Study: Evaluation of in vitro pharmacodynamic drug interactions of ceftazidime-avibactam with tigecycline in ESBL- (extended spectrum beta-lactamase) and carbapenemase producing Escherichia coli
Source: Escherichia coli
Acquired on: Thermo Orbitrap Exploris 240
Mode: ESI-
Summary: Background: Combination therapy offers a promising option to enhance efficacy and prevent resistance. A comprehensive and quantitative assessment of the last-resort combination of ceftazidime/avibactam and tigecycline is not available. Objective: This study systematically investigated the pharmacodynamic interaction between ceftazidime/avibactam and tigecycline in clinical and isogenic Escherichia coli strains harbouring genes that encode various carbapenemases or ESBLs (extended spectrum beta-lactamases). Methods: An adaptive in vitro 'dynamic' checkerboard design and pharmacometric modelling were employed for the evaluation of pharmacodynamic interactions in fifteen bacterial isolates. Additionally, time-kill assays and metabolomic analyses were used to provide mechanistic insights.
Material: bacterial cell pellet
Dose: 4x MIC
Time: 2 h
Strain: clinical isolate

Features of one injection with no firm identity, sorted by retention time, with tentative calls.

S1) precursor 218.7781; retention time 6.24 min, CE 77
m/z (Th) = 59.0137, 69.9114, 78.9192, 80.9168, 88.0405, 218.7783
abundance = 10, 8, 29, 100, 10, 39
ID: No annotation.

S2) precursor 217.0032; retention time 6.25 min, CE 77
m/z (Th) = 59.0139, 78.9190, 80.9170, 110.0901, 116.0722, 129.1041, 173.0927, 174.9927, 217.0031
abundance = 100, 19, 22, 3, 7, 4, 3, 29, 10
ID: Precursor loses C2H2O to 174.9927. Ranked ion formulas (unconfirmed): C4H11O6P2- (score 0.10, explains 47%).

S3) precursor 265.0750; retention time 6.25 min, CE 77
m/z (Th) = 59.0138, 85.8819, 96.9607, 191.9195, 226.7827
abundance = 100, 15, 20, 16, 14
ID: Best ion formula, uncertain: C10H17O6S-. (p = 0.67).
Assigned peaks: 96.9607 HO4S-; 59.0138 C2H3O2-

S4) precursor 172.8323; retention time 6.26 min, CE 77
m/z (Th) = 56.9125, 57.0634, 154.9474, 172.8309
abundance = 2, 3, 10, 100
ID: Reads as inorganic or metal-containing ion. (p = 0.80)

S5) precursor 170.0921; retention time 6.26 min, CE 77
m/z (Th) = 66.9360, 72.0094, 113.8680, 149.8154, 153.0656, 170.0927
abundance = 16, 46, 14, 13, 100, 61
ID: Precursor loses NH3 to 153.0656.

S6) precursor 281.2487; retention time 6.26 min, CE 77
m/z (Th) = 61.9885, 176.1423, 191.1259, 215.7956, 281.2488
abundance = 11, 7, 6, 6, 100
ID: The ion is C18H33O2-.

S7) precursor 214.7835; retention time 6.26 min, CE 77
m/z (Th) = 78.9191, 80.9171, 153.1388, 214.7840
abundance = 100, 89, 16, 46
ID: Reads as inorganic or metal-containing ion. A better scan would help confirm this. (p = 0.78)

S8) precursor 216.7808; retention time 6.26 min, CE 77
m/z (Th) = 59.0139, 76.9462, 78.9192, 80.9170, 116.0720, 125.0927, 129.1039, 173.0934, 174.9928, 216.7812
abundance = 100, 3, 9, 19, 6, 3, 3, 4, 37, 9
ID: Reads as inorganic or metal-containing ion. A better scan would help confirm this. (p = 0.78) The spectrum may be mixed.

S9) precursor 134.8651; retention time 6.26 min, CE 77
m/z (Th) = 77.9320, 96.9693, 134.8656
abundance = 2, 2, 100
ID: Reads as inorganic or metal-containing ion. A better scan would help confirm this. (p = 0.78)

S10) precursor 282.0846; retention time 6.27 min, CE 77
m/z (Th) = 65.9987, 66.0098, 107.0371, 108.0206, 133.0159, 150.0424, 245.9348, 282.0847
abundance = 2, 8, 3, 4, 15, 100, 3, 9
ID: [M-H]- of C10H13N5O5, probably Guanosine, Nc1nc2c(ncn2C2OC(CO)C(O)C2O)c(=O)[nH]1. Likely class: Purine nucleosides. (p = 0.83).
Structure candidates for C10H13N5O5 [M-H]-, most likely first: Guanosine, Nc1nc2c(ncn2C2OC(CO)C(O)C2O)c(=O)[nH]1: 83%; other: 17%
Assigned peaks: 282.0847 precursor; 150.0424 C5H4N5O- (piece *n1cnc2c(=O)[nH]c(N)nc21)

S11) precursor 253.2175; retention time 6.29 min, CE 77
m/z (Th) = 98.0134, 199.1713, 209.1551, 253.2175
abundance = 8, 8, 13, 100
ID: Likely formula C16H30O2 ([M-H]-, ion C16H29O2-). (p = 0.78).
Assigned peaks: 253.2175 precursor; 209.1551 C13H21O2- (loss of C3H8); 199.1713 C12H23O2- (loss of C4H6)

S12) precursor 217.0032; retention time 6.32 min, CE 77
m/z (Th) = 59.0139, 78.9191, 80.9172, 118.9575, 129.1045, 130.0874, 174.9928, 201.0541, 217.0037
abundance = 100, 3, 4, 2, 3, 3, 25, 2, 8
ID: Precursor loses C2H2O to 174.9928. Ranked ion formulas (unconfirmed): C4H11O6P2- (score 0.24, explains 59%); C5H5N4O4S- (score 0.10, explains 59%).

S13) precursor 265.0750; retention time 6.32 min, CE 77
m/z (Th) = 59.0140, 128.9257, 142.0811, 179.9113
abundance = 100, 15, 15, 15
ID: Best ion formula, uncertain: C10H17O6S-. A better scan would help confirm this. (p = 0.87).
Assigned peaks: 59.0140 C2H3O2-

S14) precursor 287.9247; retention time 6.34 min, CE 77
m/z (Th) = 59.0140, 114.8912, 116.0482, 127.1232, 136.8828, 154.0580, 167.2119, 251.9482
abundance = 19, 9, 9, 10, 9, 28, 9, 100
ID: Precursor loses HCl to 251.9482.

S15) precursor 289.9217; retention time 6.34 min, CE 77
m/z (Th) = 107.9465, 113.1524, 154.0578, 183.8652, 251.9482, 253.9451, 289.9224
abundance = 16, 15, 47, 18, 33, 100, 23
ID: Reads as inorganic or metal-containing ion. (p = 0.80)

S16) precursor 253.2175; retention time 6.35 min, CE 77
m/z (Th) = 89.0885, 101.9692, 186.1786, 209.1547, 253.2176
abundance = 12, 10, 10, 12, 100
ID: Likely formula C16H30O2 ([M-H]-, ion C16H29O2-).
